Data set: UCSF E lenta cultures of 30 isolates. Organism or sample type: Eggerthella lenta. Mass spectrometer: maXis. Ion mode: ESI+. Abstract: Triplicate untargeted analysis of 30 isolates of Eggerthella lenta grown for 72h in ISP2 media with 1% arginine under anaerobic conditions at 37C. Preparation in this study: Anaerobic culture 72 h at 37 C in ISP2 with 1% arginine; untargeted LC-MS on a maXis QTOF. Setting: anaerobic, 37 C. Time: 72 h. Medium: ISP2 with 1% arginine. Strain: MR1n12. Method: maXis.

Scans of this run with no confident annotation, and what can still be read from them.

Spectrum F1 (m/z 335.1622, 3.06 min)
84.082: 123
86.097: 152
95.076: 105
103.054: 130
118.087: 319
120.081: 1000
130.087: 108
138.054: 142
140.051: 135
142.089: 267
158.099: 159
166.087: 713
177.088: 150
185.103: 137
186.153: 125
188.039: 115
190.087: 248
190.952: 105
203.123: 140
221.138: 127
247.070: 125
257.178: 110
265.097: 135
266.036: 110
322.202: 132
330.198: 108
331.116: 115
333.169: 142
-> Ion formula probably C17H23N2O5+. A better scan would help confirm this.

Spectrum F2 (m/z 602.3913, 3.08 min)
84.044: 103 C4H6NO+
86.096: 521 C5H12N+
91.054: 112 C7H7+
120.081: 1000 C8H10N+
121.086: 239
123.040: 110 C2H7N2O4+
130.066: 101 C9H8N+
132.101: 124
136.081: 101
137.081: 158 C5H13O4+
159.094: 199
183.151: 345
204.837: 103
205.100: 134 C16H13+
211.145: 621 C11H19N2O2+
229.116: 116 C8H15N5O3+•
233.159: 132
269.117: 120 C17H17O3+
274.114: 118 C9H16N5O5+
358.215: 416
359.222: 150 C22H31O4+
360.227: 103
370.219: 108
392.250: 170 C16H34N5O6+
407.260: 110 C27H35O3+ (C5H17N5O3 lost)
443.295: 120
471.301: 426 C31H39N2O2+ (CH13N3O4 lost)
602.393: 899 precursor
-> Ion formula probably C32H52N5O6+. (p = 0.83).
Possible structures for C32H51N5O6 [M+H]+ (probability): CCC(C)C(NC(=O)C(NC(=O)C(Cc1ccccc1)NC(=O)C(CC(C)C)NC(=O)C1CCCN1)C(C)CC)C(=O)O (in silico) 0.08; CC(C)CC(N)C(=O)NC(CC(C)C)C(=O)N1CCCC1C(=O)NC(Cc1ccccc1)C(=O)NC(CC(C)C)C(=O)O 0.06; CCC(C)C(NC(=O)C1CCCN1C(=O)C(N)CC(C)C)C(=O)NC(Cc1ccccc1)C(=O)NC(CC(C)C)C(=O)O (in silico) 0.03; something else 0.83

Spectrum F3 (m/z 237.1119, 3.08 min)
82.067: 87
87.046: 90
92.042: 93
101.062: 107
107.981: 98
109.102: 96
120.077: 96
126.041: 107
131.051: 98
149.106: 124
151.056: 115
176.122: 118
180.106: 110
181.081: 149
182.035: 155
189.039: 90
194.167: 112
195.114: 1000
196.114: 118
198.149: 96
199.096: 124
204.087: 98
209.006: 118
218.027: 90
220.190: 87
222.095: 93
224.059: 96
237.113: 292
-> Ion formula probably C11H18NaO4+. A better scan would help confirm this. Some main peaks are unassigned, so the spectrum may be mixed.

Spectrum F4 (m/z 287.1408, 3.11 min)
110.059: 95
111.079: 102
116.073: 174
118.066: 575 C8H8N+ (C8H11NO3 lost)
123.066: 114
130.065: 698 C9H8N+ (C7H11NO3 lost)
142.066: 132 C10H8N+ (C6H11NO3 lost)
143.074: 181
144.083: 223
146.061: 552
151.046: 102
153.056: 102
156.069: 190 C10H8N2+•
158.082: 244 C7H12NO3+ (C9H7N lost)
159.094: 209
164.101: 95
167.060: 107 C11H7N2+ (C5H12O3 lost)
180.140: 130
188.071: 1000 C11H10NO2+ (C5H9NO lost)
205.098: 97 C11H13N2O2+ (C5H6O lost)
228.105: 202
229.095: 109
241.132: 107
244.118: 95
245.135: 137
257.099: 114
264.096: 116
287.143: 401
-> C16H19N2O3+; most likely C16H18N2O3 as [M+H]+. No structure assigned. Likely class: Carboxylic acids and derivatives. (p = 0.90).
Possible structures for C16H18N2O3 [M+H]+ (probability): 3-(1H-indol-3-yl)-2-(pent-4-enoylamino)propanoic acid, C=CCCC(=O)NC(Cc1c[nH]c2ccccc12)C(=O)O 0.20; CC(=O)C=C(C)NC(Cc1c[nH]c2ccccc12)C(=O)O 0.17; something else 0.63

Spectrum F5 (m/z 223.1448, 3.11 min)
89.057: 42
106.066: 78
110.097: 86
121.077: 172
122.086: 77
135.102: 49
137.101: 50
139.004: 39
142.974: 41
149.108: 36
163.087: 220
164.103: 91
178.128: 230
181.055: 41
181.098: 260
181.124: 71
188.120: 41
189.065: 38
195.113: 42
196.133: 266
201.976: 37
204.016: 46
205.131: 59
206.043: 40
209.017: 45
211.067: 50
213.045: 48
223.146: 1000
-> Ion formula probably C12H19N2O2+.

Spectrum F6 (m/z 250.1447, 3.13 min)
85.065: 104 C5H9O+ (C9H11NO2 lost)
86.097: 24
104.057: 25
105.033: 30
111.085: 26
113.985: 26
120.081: 683 C8H10N+ (C6H10O3 lost)
121.006: 25
121.086: 24
130.030: 28
139.084: 28
147.094: 28
166.031: 24
166.087: 1000 C9H12NO2+ (C5H8O lost)
167.090: 117
170.040: 32
177.008: 27
177.065: 26
186.997: 28
193.075: 32
196.105: 32
204.144: 29
223.015: 38
223.778: 29
233.132: 39
236.964: 29
241.024: 37
242.168: 37
-> Composition C14H20NO3+; not identified further. A better scan would help confirm this. (p = 0.97)

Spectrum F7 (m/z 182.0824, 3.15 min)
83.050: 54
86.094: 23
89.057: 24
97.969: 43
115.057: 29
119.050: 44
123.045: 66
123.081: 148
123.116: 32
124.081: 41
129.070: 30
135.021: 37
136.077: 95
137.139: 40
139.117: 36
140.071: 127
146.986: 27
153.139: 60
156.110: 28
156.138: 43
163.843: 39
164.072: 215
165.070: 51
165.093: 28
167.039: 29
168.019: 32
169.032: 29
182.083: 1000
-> Ion formula probably C9H12NO3+.

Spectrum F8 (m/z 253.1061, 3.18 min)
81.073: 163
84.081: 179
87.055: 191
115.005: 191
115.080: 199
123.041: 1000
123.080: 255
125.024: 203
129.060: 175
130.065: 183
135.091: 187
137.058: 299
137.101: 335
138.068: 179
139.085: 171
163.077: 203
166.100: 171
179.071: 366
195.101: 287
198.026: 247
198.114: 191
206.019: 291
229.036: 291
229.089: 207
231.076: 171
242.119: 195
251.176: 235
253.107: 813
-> Low-mass fragments fit 130.065 C9H8N+, 87.055 C3H7N2O+, 84.081 C5H10N+. No formula scored well. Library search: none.

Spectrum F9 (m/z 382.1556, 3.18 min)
120.082: 27
134.047: 170 C5H4N5+
135.053: 38
140.054: 26
152.048: 28
155.071: 26
165.023: 83 C6H5N4S+
166.026: 21
167.025: 35
182.050: 1000 C6H8N5S+
183.050: 67
193.989: 24
194.049: 198
195.055: 59
217.989: 20
250.114: 624 C11H16N5S+ (*n1cnc2c(NCC=C(C)C)nc(SC)nc21)
251.110: 57
264.168: 38
310.159: 27
380.140: 31
380.170: 26
380.225: 26
382.155: 613 precursor
-> Likely CSc1nc(NCC=C(C)C)c2ncn(C3OC(CO)C(O)C3O)c2n1 (C16H23N5O4S, [M+H]+). Likely class: Purine nucleosides. (p = 0.75).
Possible structures for C16H23N5O4S [M+H]+ (probability): CSc1nc(NCC=C(C)C)c2ncn(C3OC(CO)C(O)C3O)c2n1 0.75; something else 0.25

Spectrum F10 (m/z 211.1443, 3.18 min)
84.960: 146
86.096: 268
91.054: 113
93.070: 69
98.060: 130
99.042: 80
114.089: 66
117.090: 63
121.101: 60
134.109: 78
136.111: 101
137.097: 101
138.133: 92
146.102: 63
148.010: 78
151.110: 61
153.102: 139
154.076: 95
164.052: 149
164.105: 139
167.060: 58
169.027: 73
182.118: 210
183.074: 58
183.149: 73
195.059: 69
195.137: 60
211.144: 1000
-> Ion formula probably C11H19N2O2+.

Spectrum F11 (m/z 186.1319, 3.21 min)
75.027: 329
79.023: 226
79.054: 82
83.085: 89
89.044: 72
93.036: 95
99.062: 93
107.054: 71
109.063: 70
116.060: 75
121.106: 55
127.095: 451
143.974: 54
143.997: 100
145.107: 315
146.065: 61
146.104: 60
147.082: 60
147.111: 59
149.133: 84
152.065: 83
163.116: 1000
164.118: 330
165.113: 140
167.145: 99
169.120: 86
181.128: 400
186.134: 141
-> Low-mass fragments fit 83.085 C6H11+. No formula scored well. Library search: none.

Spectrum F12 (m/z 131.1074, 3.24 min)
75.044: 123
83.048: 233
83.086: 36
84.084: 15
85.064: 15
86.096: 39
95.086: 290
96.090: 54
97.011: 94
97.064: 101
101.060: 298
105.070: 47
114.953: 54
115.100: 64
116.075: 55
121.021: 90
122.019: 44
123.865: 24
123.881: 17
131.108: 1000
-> Neutral losses: 2 H2O to 95.086, C4H8 to 75.044. Low-mass fragments fit 83.086 C6H11+, 75.044 C3H7O2+. No formula scored well. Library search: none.

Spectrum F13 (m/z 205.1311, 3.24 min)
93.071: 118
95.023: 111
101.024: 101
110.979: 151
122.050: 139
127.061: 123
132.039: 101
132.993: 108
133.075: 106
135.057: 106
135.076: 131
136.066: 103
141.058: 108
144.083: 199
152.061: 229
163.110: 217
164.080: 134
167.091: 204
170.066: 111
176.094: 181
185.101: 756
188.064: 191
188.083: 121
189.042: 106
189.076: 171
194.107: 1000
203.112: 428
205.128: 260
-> Low-mass fragments fit 93.071 C7H9+. No formula scored well. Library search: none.

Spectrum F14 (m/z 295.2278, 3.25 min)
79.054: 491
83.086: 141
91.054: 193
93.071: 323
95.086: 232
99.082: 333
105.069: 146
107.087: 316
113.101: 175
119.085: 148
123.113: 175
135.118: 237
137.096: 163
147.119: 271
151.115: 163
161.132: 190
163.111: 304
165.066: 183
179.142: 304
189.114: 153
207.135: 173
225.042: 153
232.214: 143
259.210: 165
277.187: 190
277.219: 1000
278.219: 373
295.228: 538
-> Composition C18H31O3+; not identified further.

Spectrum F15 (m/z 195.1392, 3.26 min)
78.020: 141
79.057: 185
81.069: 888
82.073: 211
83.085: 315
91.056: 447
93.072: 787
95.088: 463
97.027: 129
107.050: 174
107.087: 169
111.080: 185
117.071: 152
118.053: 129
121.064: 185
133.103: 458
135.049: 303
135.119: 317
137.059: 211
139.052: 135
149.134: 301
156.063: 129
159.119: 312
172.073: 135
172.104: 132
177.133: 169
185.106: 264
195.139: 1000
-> Composition C12H19O2+; not identified further. A better scan would help confirm this.

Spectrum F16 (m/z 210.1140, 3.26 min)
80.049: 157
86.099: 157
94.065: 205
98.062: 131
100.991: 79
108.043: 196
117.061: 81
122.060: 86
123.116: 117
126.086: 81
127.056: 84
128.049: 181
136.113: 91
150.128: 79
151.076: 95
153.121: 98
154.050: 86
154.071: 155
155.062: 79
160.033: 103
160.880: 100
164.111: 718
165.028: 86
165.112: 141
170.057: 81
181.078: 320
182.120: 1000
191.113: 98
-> Composition C11H16NO3+; not identified further. A better scan would help confirm this.

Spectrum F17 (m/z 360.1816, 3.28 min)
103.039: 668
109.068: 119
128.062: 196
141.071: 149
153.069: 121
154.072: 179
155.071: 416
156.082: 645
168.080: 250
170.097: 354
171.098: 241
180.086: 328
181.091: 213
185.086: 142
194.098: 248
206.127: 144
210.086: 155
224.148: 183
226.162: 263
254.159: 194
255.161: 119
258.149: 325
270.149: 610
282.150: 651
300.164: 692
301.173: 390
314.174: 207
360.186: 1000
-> Low-mass fragments fit 170.097 C12H12N+, 155.071 C8H11O3+, 141.071 C11H9+, 103.039 C4H7O3+. No formula scored well. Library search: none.

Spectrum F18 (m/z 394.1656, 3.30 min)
86.097: 172 C5H12N+
91.056: 218
103.038: 417 C4H7O3+
103.058: 216
117.065: 131
128.063: 138 C10H8+•
130.062: 128
145.066: 163 C10H9O+
154.065: 174 C11H8N+
155.072: 415
156.083: 220
168.082: 287
169.088: 216
180.081: 303 C13H10N+
181.087: 218 C10H13O3+
185.082: 342 C9H13O4+
258.127: 234 C19H16N+ (C4H8O5 lost)
267.124: 223 C14H19O5+ (C9H5N lost)
304.135: 981 C20H18NO2+ (C3H6O3 lost)
305.127: 227 C16H19NO5+•
316.137: 645
317.151: 140
330.144: 206
334.112: 154
334.144: 924 C21H20NO3+ (C2H4O2 lost)
358.145: 243 C23H20NO3+ (2 H2O lost)
392.130: 163
394.165: 1000 precursor
-> Ion formula probably C23H24NO5+. (p = 0.63)

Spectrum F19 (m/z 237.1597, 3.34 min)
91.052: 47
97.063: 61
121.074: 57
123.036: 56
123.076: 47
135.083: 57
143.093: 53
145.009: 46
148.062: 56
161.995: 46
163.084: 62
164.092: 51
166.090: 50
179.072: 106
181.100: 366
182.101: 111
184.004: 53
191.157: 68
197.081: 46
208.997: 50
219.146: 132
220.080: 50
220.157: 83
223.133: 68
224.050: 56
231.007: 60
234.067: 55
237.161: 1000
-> Ion formula probably C13H21N2O2+.
